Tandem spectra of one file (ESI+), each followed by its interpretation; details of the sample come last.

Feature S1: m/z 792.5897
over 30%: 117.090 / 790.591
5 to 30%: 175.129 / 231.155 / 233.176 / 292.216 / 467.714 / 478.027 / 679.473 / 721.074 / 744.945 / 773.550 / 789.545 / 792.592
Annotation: Ion formula probably C42H84N2O9P+. What was isolated is the M+1 isotope of that ion. Retention 5.9 min.

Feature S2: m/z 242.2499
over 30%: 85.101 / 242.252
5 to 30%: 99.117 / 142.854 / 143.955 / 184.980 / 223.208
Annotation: Formula: undetermined. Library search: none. Retention 7.0 min.

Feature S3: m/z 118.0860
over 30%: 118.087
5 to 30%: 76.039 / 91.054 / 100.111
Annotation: Precursor loses C3H6 to 76.039. The ion is C5H12NO2+. Retention 8.5 min.

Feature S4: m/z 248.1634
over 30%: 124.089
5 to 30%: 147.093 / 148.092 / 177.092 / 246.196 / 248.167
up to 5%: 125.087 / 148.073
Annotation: Formula candidates: C15H22NO2+, score 0.44. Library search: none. Retention 8.7 min.

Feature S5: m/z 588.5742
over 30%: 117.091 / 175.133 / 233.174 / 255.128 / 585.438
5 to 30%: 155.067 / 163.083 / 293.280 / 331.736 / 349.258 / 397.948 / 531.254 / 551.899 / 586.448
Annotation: Low-mass fragments fit 117.091 C6H13O2+. Formula: undetermined. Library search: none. Retention 9.3 min.

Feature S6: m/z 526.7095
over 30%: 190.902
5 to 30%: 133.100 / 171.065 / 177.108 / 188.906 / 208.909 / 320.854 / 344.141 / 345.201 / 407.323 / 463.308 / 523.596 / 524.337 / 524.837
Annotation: Low-mass fragments fit 133.100 C10H13+. Formula: undetermined. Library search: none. Retention 9.5 min.

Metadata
Source: Homo sapiens
Acquired on: maXis
Study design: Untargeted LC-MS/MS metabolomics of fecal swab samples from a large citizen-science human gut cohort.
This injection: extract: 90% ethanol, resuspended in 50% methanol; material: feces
Title: AmericanGut3K dataset
Keywords: Fecal
